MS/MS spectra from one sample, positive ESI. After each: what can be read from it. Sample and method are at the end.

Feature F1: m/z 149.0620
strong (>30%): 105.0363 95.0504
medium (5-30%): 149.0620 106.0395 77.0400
Formula candidates: C6H13O2S+ (78% of fragment height). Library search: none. Eluted at 3.7 min.

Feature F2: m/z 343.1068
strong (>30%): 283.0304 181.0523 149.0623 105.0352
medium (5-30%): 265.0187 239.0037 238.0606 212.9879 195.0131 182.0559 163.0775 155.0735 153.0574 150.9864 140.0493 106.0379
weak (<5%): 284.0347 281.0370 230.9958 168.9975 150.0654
Ion C15H19O9+, likely [M+H-H2O]+ of C15H20O10; structure open. A better scan would help confirm this. (p = 0.70). Eluted at 3.7 min.
Peak formulas, by exact mass: 195.0131: C5H7O8+; 181.0523: C9H9O4+; 168.9975: C3H5O8+; 163.0775: C10H11O2+; 153.0574: C8H9O3+; 150.9864: C3H3O7+; 149.0623: C9H9O2+; 105.0352: C7H5O+
Possible structures for C15H20O10 [M+H-H2O]+ (probability): 0.44 COc1cc(C(=O)OCC2OC(O)C(O)C(O)C2O)cc(OC)c1O; 0.07 Benzoic acid + 1O, 2MeO, O-Hex, COc1cc(C(=O)OC2OC(CO)C(O)C(O)C2O)cc(OC)c1O; 0.49 not listed

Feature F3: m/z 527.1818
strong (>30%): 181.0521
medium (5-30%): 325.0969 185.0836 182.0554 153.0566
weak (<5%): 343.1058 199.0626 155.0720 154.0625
[M+H]+ of C24H30O13; a weak lead is COc1cc(C(=O)OCC2OC(Oc3cc(OC)c(OC)c(OC)c3)C(O)C(O)C2O)cc(OC)c1O or something close to it. Likely class: Tannins. (p = 0.53). Eluted at 3.8 min.
Peak formulas, by exact mass: 325.0969: C15H17O8+; 199.0626: C9H11O5+; 185.0836: C9H13O4+; 181.0521: C9H9O4+; 153.0566: C8H9O3+
Possible structures for C24H30O13 [M+H]+ (probability): 0.12 COc1cc(C(=O)OCC2OC(Oc3cc(OC)c(OC)c(OC)c3)C(O)C(O)C2O)cc(OC)c1O; 0.04 COc1cc(OC)c(OC2OC(COC(=O)c3cc(OC)c(O)c(OC)c3)C(O)C(O)C2O)c(OC)c1 (in silico); 0.84 not listed

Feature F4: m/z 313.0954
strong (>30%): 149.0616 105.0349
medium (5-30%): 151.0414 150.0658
Ion C14H17O8+, likely [M+H]+ of C14H16O8; structure open. (p = 0.72). Eluted at 3.8 min.
Peak formulas, by exact mass: 151.0414: C8H7O3+; 149.0616: C9H9O2+; 105.0349: C7H5O+

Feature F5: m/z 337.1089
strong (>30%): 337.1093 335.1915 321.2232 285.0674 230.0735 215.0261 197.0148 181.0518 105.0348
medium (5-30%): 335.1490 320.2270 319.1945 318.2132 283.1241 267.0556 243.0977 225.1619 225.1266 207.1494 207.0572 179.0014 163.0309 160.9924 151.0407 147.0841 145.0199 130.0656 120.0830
Ion formula probably C18H18NaO5+. A better scan would help confirm this. Much of the strong signal is not assigned to this ion. Eluted at 3.8 min.

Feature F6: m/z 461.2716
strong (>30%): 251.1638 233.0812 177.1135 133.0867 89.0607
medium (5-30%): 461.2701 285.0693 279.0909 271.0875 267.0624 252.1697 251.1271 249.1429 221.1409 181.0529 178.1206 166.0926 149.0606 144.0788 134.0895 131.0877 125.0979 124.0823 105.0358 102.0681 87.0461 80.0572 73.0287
Small ions: 89.0607 C4H9O2+, 87.0461 C4H7O2+, 73.0287 C3H5O2+. Formula: undetermined. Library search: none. Eluted at 3.8 min.

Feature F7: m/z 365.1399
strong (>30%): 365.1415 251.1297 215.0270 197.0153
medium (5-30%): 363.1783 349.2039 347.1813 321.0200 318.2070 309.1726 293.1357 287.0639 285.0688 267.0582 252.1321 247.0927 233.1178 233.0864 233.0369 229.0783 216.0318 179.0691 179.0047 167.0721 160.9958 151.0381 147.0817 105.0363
Ion formula probably C20H22NaO5+. A better scan would help confirm this. Eluted at 3.8 min.

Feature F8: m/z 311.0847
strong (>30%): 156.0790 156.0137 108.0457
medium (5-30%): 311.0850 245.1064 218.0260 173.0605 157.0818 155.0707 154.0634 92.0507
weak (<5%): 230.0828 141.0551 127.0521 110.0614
[M+H]+ of C12H14N4O4S; a weak lead is Sulfadimethoxine, COc1cc(NS(=O)(=O)c2ccc(N)cc2)nc(OC)n1 or something close to it. A better scan would help confirm this. (p = 0.61). Eluted at 3.9 min.
Peak formulas, by exact mass: 311.0850: C12H15N4O4S+ (precursor); 245.1064: C12H13N4O2+ (H2O2S lost); 156.0137: C6H6NO2S+; 155.0707: C8H11O3+; 141.0551: C7H9O3+; 108.0457: C6H6NO+; 92.0507: C6H6N+
Possible structures for C12H14N4O4S [M+H]+ (probability): 0.43 Sulfadimethoxine, COc1cc(NS(=O)(=O)c2ccc(N)cc2)nc(OC)n1; 0.05 sulphamoprine, COc1cc(OC)nc(NS(=O)(=O)c2ccc(N)cc2)n1; 0.03 Sulfadoxine, COc1ncnc(NS(=O)(=O)c2ccc(N)cc2)c1OC; 0.49 not listed

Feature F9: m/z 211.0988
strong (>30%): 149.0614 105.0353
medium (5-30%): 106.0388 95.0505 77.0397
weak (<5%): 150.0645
[M+H]+ of C11H14O4, probably 2-(2-Hydroxyethoxy)ethyl benzoate, O=C(OCCOCCO)c1ccccc1. Likely class: Benzene and substituted derivatives. (p = 0.75). Eluted at 3.9 min.
Peak formulas, by exact mass: 149.0614: C9H9O2+ (piece *CCOC(=O)c1ccccc1); 105.0353: C7H5O+ benzoyl; 95.0505: C6H7O+; 77.0397: C6H5+ phenyl
Possible structures for C11H14O4 [M+H]+ (probability): 0.75 2-(2-Hydroxyethoxy)ethyl benzoate, O=C(OCCOCCO)c1ccccc1; 0.25 not listed

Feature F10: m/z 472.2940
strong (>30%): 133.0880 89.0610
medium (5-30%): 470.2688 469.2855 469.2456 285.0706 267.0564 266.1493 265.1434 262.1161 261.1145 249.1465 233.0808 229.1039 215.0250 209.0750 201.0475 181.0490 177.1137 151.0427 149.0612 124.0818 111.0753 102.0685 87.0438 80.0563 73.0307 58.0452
Ion formula probably C24H42NO8+. A better scan would help confirm this. (p = 0.75). Eluted at 3.9 min.
Peak formulas, by exact mass: 265.1434: C15H21O4+; 233.0808: C13H13O4+; 229.1039: C18H13+; 181.0490: C9H9O4+; 177.1137: C8H17O4+; 149.0612: C9H9O2+; 133.0880: C6H13O3+; 89.0610: C4H9O2+; 87.0438: C4H7O2+; 73.0307: C3H5O2+

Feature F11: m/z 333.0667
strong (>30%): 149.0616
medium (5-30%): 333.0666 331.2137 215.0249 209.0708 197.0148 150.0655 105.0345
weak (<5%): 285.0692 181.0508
[M+Na]+ of C12H14N4O4S; best candidate, uncertain: Sulfadimethoxine, COc1cc(NS(=O)(=O)c2ccc(N)cc2)nc(OC)n1. Likely class: Benzene and substituted derivatives. This ion alone may not settle the call. (p = 0.67). Eluted at 3.9 min.
Peak formulas, by exact mass: 333.0666: C12H14N4NaO4S+ (precursor); 149.0616: C9H9O2+; 105.0345: C7H5O+

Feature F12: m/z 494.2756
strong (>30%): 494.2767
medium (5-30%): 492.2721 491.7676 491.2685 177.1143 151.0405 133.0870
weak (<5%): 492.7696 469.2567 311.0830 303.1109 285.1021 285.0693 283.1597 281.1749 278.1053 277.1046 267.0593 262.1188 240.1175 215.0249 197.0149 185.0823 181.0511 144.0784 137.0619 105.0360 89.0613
Ion formula probably C24H41NNaO8+. This ion alone may not settle the call. Eluted at 3.9 min.

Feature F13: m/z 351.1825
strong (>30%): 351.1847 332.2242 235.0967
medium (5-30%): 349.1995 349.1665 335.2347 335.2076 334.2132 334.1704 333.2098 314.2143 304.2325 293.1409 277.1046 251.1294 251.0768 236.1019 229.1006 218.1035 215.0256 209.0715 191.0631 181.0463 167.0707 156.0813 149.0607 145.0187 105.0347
Ion C17H28NaO6+, likely [M+Na]+ of C17H28O6; structure open. (p = 0.72). Eluted at 3.9 min.
Peak formulas, by exact mass: 277.1046: C13H18NaO5+ (C4H10O lost); 235.0967: C11H16NaO4+; 181.0463: C7H10NaO4+; 149.0607: C9H9O2+; 105.0347: C7H5O+

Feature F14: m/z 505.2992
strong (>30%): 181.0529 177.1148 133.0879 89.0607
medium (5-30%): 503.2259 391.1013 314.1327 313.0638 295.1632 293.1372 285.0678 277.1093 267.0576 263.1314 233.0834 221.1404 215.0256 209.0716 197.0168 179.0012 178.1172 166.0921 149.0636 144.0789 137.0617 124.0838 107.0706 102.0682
Small ions: 107.0706 C4H11O3+, 89.0607 C4H9O2+. Formula: undetermined. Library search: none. Eluted at 3.9 min.

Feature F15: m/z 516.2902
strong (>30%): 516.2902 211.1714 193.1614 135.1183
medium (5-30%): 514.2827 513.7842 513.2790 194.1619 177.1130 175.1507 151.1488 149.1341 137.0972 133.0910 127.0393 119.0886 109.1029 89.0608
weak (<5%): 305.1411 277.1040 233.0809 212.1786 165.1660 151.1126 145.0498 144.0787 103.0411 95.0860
Small ions: 165.1660 C12H21+, 149.1341 C11H17+, 135.1183 C10H15+, 109.1029 C8H13+, 89.0608 C4H9O2+. Formula: undetermined. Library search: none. Eluted at 3.9 min.

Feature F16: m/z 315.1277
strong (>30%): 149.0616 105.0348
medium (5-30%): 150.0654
[M+H]+ of C18H18O5; probably Diethylene glycol dibenzoate, O=C(OCCOCCOC(=O)c1ccccc1)c1ccccc1 or a near isomer. (p = 0.89). Eluted at 4.0 min.
Peak formulas, by exact mass: 149.0616: C9H9O2+; 105.0348: C7H5O+
Possible structures for C18H18O5 [M+H]+ (probability): 0.48 Diethylene glycol dibenzoate, O=C(OCCOCCOC(=O)c1ccccc1)c1ccccc1; 0.52 not listed

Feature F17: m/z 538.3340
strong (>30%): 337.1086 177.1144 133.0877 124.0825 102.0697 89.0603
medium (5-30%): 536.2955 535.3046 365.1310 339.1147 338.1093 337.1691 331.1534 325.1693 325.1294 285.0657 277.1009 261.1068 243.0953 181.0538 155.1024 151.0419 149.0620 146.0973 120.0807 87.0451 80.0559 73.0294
Small ions: 89.0603 C4H9O2+, 87.0451 C4H7O2+, 73.0294 C3H5O2+. Formula: undetermined. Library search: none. Eluted at 4.0 min.

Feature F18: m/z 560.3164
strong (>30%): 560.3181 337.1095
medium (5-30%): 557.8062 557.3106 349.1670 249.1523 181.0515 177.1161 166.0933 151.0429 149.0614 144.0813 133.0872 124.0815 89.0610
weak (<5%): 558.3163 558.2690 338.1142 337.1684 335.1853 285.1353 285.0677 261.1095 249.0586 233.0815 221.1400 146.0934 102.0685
Small ions: 89.0610 C4H9O2+. Formula: undetermined. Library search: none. Eluted at 4.0 min.

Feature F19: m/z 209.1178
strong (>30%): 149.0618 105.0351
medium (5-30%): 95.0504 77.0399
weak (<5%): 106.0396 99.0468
Ion C12H17O3+, likely [M+H]+ of C12H16O3; structure open. Likely class: Benzene and substituted derivatives. A better scan would help confirm this. (p = 0.93). Eluted at 4.0 min.
Peak formulas, by exact mass: 149.0618: C9H9O2+ (C3H8O lost); 105.0351: C7H5O+; 95.0504: C6H7O+; 77.0399: C6H5+
Possible structures for C12H16O3 [M+H]+ (probability): 0.30 2-propoxyethyl benzoate, CCCOCCOC(=O)c1ccccc1; 0.08 2-propan-2-yloxyethyl benzoate, CC(C)OCCOC(=O)c1ccccc1; 0.62 not listed

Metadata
Organism: Homo sapiens
Acquired on: maXis
Preparation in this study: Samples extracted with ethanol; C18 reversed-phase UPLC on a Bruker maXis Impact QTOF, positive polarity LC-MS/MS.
Material: oral cavity swab
Clinical group: healthy late preterm infant
Method: C18 RP-UPLC maXis Impact positive mode
Tags: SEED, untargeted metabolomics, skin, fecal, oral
